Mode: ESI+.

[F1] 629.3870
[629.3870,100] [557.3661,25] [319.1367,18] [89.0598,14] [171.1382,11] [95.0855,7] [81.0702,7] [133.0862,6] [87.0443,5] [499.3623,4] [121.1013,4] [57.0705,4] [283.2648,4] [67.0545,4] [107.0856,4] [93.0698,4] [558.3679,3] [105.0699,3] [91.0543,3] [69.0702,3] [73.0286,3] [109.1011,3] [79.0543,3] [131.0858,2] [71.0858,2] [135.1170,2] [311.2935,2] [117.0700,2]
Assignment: Fragments with one fitting formula: 171.1382 C10H19O2+, 135.1170 C10H15+, 121.1013 C9H13+, 117.0700 C9H9+, 109.1011 C8H13+, 107.0856 C8H11+, 105.0699 C8H9+, 95.0855 C7H11+, 93.0698 C7H9+, 91.0543 C7H7+, 89.0598 C4H9O2+, 87.0443 C4H7O2+, 81.0702 C6H9+, 79.0543 C6H7+, 73.0286 C3H5O2+, 71.0858 C5H11+, 69.0702 C5H9+, 67.0545 C5H7+, 57.0705 C4H9+. Often a marker: 89.0598 (polyethylene glycol unit); isomers are possible. Retention 8.6 min.

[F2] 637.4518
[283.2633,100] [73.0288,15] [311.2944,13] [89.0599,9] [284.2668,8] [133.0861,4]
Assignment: Best ion formula, uncertain: C33H65O11+. Another ion of the same compound would help confirm this. Retention 8.6 min.
Peaks:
  73.0288 = C3H5O2+
  89.0599 = C4H9O2+
  283.2633 = C18H35O2+
  311.2944 = C20H39O2+

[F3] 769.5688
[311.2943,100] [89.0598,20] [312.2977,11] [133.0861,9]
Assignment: Tentatively CCCCCCCCCCCCCCCCCC(=O)OCCOCCOCCOCCOCCOCCOCCOCCOCCOCCOCCO or a related isomer (C40H80O13, [M+H]+). Retention 8.7 min.
Peaks:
  89.0598 = C4H9O2+
  311.2943 = C20H39O2+
Ranked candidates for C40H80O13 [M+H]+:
  CCCCCCCCCCCCCCCCCC(=O)OCCOCCOCCOCCOCCOCCOCCOCCOCCOCCOCCO 67%
  not listed 33%

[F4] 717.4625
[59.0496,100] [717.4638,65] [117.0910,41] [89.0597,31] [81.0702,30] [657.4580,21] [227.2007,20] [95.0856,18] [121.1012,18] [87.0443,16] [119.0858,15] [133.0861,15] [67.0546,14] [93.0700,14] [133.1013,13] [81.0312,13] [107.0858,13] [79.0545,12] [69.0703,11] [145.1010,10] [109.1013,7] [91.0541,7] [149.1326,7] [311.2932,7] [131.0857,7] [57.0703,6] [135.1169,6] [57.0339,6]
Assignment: Fragments with one fitting formula: 149.1326 C11H17+, 145.1010 C11H13+, 135.1169 C10H15+, 121.1012 C9H13+, 119.0858 C9H11+, 109.1013 C8H13+, 107.0858 C8H11+, 95.0856 C7H11+, 93.0700 C7H9+, 91.0541 C7H7+, 89.0597 C4H9O2+, 87.0443 C4H7O2+, 81.0702 C6H9+, 79.0545 C6H7+, 69.0703 C5H9+, 67.0546 C5H7+, 59.0496 C3H7O+, 57.0703 C4H9+, 57.0339 C3H5O+. Often a marker: 89.0597 (polyethylene glycol unit); isomers are possible. Retention 8.9 min.

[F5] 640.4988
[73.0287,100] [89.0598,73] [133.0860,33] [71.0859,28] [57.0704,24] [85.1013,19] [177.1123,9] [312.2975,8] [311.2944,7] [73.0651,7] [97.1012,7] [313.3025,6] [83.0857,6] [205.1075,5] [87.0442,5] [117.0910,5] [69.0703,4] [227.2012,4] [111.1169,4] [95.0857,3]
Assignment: Fragments with one fitting formula: 97.1012 C7H13+, 89.0598 C4H9O2+, 87.0442 C4H7O2+, 85.1013 C6H13+, 83.0857 C6H11+, 73.0651 C4H9O+, 73.0287 C3H5O2+, 71.0859 C5H11+, 57.0704 C4H9+. Often a marker: 89.0598 (polyethylene glycol unit); isomers are possible. Formula candidates: C33H70NO10+, score 0.22. Retention 8.9 min.

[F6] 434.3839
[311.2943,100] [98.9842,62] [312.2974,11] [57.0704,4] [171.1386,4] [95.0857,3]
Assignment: Ion formula C24H52NO5+; adduct and structure open. Some main peaks are unassigned, so the spectrum may be mixed. Retention 9.0 min.

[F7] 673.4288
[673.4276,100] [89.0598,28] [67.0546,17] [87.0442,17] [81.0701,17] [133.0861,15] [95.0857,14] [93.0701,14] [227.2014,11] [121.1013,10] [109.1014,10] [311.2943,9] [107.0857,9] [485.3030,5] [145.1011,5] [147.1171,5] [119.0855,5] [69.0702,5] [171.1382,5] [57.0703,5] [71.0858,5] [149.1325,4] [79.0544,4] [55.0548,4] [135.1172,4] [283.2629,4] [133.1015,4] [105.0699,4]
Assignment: Best ion formula, uncertain: C34H66KO10+. Another ion of the same compound would help confirm this. Retention 9.0 min.
Peaks:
  55.0548 = C4H7+
  57.0703 = C4H9+
  67.0546 = C5H7+
  69.0702 = C5H9+
  71.0858 = C5H11+
  79.0544 = C6H7+
  81.0701 = C6H9+
  87.0442 = C4H7O2+
  93.0701 = C7H9+
  95.0857 = C7H11+
  105.0699 = C8H9+
  107.0857 = C8H11+
  109.1014 = C8H13+
  119.0855 = C9H11+
  121.1013 = C9H13+
  135.1172 = C10H15+
  145.1011 = C11H13+
  147.1171 = C11H15+
  149.1325 = C11H17+
  171.1382 = C10H19O2+
  227.2014 = C14H27O2+
  283.2629 = C18H35O2+
  311.2943 = C20H39O2+
  673.4276 = C34H66KO10+ precursor

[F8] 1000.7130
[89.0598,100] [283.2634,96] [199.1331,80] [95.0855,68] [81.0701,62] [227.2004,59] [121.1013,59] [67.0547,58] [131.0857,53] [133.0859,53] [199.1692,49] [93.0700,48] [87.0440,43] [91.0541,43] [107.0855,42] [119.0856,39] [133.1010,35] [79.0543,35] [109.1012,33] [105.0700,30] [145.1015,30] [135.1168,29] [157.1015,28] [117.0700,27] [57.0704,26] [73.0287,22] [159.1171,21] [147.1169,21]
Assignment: Fragments with one fitting formula: 159.1171 C12H15+, 157.1015 C12H13+, 147.1169 C11H15+, 145.1015 C11H13+, 135.1168 C10H15+, 121.1013 C9H13+, 119.0856 C9H11+, 117.0700 C9H9+, 109.1012 C8H13+, 107.0855 C8H11+, 105.0700 C8H9+, 95.0855 C7H11+, 93.0700 C7H9+, 91.0541 C7H7+, 89.0598 C4H9O2+, 87.0440 C4H7O2+, 81.0701 C6H9+, 79.0543 C6H7+, 73.0287 C3H5O2+, 67.0547 C5H7+, 57.0704 C4H9+. Often a marker: 91.0541 (benzyl or tropylium), 89.0598 (polyethylene glycol unit); isomers are possible. Retention 9.0 min.

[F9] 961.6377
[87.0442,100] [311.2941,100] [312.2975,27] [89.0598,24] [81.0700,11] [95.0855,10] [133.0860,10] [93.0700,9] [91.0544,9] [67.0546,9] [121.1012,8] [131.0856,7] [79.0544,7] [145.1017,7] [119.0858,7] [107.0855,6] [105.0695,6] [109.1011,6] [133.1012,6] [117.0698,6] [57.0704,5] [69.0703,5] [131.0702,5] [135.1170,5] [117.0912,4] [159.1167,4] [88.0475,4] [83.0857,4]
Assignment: Fragments with one fitting formula: 145.1017 C11H13+, 121.1012 C9H13+, 119.0858 C9H11+, 117.0698 C9H9+, 109.1011 C8H13+, 107.0855 C8H11+, 105.0695 C8H9+, 95.0855 C7H11+, 93.0700 C7H9+, 91.0544 C7H7+, 89.0598 C4H9O2+, 87.0442 C4H7O2+, 81.0700 C6H9+, 79.0544 C6H7+, 67.0546 C5H7+. Often a marker: 89.0598 (polyethylene glycol unit); isomers are possible. Retention 9.0 min.

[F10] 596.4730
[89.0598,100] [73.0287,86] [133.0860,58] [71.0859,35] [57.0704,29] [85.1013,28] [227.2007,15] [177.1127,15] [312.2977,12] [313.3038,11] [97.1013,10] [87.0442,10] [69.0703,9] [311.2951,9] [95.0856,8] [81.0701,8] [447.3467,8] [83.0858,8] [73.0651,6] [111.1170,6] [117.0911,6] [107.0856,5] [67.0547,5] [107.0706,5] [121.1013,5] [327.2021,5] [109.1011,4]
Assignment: Formula candidates: C31H66NO9+, score 0.51. Top candidate: [M+NH4]+ of C31H62O9. Under C31H66NO9+: fragments: 327.2021 C14H31O8+, 311.2951 C20H39O2+, 227.2007 C14H27O2+, 121.1013 C9H13+, 117.0911 C6H13O2+, 111.1170 C8H15+, 109.1011 C8H13+, 107.0856 C8H11+, 107.0706 C4H11O3+, 97.1013 C7H13+, 95.0856 C7H11+, 87.0442 C4H7O2+, 85.1013 C6H13+, 83.0858 C6H11+, 81.0701 C6H9+, 73.0651 C4H9O+, 73.0287 C3H5O2+, 71.0859 C5H11+, 69.0703 C5H9+, 67.0547 C5H7+, 57.0704 C4H9+. Retention 9.0 min.

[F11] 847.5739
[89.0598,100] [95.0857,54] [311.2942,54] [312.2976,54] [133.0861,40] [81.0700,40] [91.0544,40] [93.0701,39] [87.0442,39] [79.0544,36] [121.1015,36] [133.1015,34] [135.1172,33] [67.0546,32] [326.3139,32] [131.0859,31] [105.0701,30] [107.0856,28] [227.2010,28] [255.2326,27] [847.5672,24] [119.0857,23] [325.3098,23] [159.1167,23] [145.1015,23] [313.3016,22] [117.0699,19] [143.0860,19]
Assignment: Fragments with one fitting formula: 159.1167 C12H15+, 145.1015 C11H13+, 143.0860 C11H11+, 135.1172 C10H15+, 121.1015 C9H13+, 119.0857 C9H11+, 117.0699 C9H9+, 107.0856 C8H11+, 105.0701 C8H9+, 95.0857 C7H11+, 93.0701 C7H9+, 91.0544 C7H7+, 89.0598 C4H9O2+, 87.0442 C4H7O2+, 81.0700 C6H9+, 79.0544 C6H7+, 67.0546 C5H7+. Often a marker: 91.0544 (benzyl or tropylium), 89.0598 (polyethylene glycol unit); isomers are possible. Retention 9.0 min.

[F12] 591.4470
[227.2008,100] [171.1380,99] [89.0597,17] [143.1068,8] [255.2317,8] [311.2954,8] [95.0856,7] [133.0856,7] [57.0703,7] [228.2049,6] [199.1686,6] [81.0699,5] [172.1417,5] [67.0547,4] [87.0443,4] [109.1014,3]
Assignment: [M+H]+ of C32H62O9; probably CCCCCCCCCCCC(=O)OCCOCCOCCOCCOCCOCCOC(=O)CCCCCCC or a near isomer. Retention 9.0 min.
Peaks:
  57.0703 = C4H9+
  81.0699 = C6H9+
  95.0856 = C7H11+
  143.1068 = C8H15O2+
  171.1380 = C10H19O2+
  199.1686 = C12H23O2+
  227.2008 = C14H27O2+
  255.2317 = C16H31O2+
  311.2954 = C20H39O2+
Ranked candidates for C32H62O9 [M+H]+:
  CCCCCCCCCCCC(=O)OCCOCCOCCOCCOCCOCCOC(=O)CCCCCCC 70%
  CCCCCCCCCCCC(=O)OCCOCCOCCOCCOCCOCCOC(=O)C(CC)CCCC 3%
  not listed 27%

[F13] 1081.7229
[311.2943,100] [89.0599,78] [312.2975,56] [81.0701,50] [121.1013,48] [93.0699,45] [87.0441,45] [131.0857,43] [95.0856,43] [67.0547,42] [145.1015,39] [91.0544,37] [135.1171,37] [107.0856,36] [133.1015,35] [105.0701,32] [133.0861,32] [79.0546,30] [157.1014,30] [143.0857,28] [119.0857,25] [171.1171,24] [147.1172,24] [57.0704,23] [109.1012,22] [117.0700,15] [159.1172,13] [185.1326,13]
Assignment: Fragments with one fitting formula: 171.1171 C13H15+, 159.1172 C12H15+, 157.1014 C12H13+, 147.1172 C11H15+, 145.1015 C11H13+, 143.0857 C11H11+, 135.1171 C10H15+, 121.1013 C9H13+, 119.0857 C9H11+, 117.0700 C9H9+, 109.1012 C8H13+, 107.0856 C8H11+, 105.0701 C8H9+, 95.0856 C7H11+, 93.0699 C7H9+, 91.0544 C7H7+, 89.0599 C4H9O2+, 87.0441 C4H7O2+, 81.0701 C6H9+, 79.0546 C6H7+, 67.0547 C5H7+, 57.0704 C4H9+. Often a marker: 91.0544 (benzyl or tropylium), 89.0599 (polyethylene glycol unit); isomers are possible. Retention 9.0 min.

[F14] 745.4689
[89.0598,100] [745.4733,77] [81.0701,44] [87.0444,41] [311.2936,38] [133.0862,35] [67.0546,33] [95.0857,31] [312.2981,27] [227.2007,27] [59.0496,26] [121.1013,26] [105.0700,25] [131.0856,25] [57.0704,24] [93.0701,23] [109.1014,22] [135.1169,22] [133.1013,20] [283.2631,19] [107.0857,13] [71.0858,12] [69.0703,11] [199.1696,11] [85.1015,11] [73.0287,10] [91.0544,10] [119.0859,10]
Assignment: Fragments with one fitting formula: 135.1169 C10H15+, 121.1013 C9H13+, 119.0859 C9H11+, 109.1014 C8H13+, 107.0857 C8H11+, 105.0700 C8H9+, 95.0857 C7H11+, 93.0701 C7H9+, 91.0544 C7H7+, 89.0598 C4H9O2+, 87.0444 C4H7O2+, 85.1015 C6H13+, 81.0701 C6H9+, 73.0287 C3H5O2+, 71.0858 C5H11+, 69.0703 C5H9+, 67.0546 C5H7+, 59.0496 C3H7O+, 57.0704 C4H9+. Often a marker: 89.0598 (polyethylene glycol unit); isomers are possible. Retention 9.0 min.

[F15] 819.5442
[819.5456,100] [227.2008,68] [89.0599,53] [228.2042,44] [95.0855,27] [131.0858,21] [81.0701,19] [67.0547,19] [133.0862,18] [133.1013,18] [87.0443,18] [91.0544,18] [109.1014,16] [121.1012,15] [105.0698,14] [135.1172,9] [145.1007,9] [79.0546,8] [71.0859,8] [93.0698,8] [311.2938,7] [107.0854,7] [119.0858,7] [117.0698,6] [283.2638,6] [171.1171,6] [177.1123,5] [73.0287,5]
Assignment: Fragments with one fitting formula: 171.1171 C13H15+, 145.1007 C11H13+, 135.1172 C10H15+, 121.1012 C9H13+, 119.0858 C9H11+, 117.0698 C9H9+, 109.1014 C8H13+, 107.0854 C8H11+, 105.0698 C8H9+, 95.0855 C7H11+, 93.0698 C7H9+, 91.0544 C7H7+, 89.0599 C4H9O2+, 87.0443 C4H7O2+, 81.0701 C6H9+, 79.0546 C6H7+, 73.0287 C3H5O2+, 71.0859 C5H11+, 67.0547 C5H7+. Often a marker: 91.0544 (benzyl or tropylium), 89.0599 (polyethylene glycol unit); isomers are possible. Retention 9.0 min.

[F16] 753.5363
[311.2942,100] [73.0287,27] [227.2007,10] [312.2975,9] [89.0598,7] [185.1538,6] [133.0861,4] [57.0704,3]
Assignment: Fragments with one fitting formula: 89.0598 C4H9O2+, 73.0287 C3H5O2+. Formula candidates: C39H77O13+, score 0.34. Retention 9.0 min.

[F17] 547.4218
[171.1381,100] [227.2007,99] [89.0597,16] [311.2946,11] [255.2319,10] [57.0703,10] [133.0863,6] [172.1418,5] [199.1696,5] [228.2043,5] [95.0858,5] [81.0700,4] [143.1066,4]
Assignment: Tentatively CCCCCCCCCCCC(=O)OCCOCCOCCOCCOCCOC(=O)CCCCCCC or a related isomer (C30H58O8, [M+H]+). Likely class: Glycerolipids. Retention 9.1 min.
Peaks:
  57.0703 = C4H9+
  95.0858 = C7H11+
  171.1381 = C10H19O2+
  199.1696 = C12H23O2+
  227.2007 = C14H27O2+
  255.2319 = C16H31O2+
  311.2946 = C20H39O2+
Ranked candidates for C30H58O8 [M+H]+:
  CCCCCCCCCCCC(=O)OCCOCCOCCOCCOCCOC(=O)CCCCCCC 68%
  CCCCCCCCCCCC(=O)OCCOCCOCCOCCOCCOC(=O)C(CC)CCCC 8%
  not listed 24%

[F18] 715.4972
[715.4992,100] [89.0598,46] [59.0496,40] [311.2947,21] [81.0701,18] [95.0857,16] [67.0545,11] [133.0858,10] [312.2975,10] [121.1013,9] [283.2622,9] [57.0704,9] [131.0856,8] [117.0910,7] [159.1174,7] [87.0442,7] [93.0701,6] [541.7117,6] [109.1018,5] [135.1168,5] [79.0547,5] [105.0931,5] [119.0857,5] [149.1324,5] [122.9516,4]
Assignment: Fragments with one fitting formula: 159.1174 C12H15+, 149.1324 C11H17+, 135.1168 C10H15+, 121.1013 C9H13+, 119.0857 C9H11+, 117.0910 C6H13O2+, 109.1018 C8H13+, 95.0857 C7H11+, 93.0701 C7H9+, 89.0598 C4H9O2+, 87.0442 C4H7O2+, 81.0701 C6H9+, 79.0547 C6H7+, 67.0545 C5H7+, 59.0496 C3H7O+, 57.0704 C4H9+. Often a marker: 89.0598 (polyethylene glycol unit); isomers are possible. Formula candidates: C39H71O11+, score 0.47. Retention 9.1 min.

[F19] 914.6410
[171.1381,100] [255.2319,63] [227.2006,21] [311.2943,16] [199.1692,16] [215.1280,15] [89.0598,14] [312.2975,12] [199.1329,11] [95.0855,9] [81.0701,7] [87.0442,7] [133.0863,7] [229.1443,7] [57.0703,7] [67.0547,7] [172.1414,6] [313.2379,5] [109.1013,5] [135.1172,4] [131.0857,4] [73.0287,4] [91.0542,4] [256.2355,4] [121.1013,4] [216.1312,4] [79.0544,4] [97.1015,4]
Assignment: Fragments with one fitting formula: 171.1381 C10H19O2+, 95.0855 C7H11+, 89.0598 C4H9O2+, 87.0442 C4H7O2+, 81.0701 C6H9+, 67.0547 C5H7+, 57.0703 C4H9+. Retention 9.1 min.

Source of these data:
MS platform: Q Exactive
Run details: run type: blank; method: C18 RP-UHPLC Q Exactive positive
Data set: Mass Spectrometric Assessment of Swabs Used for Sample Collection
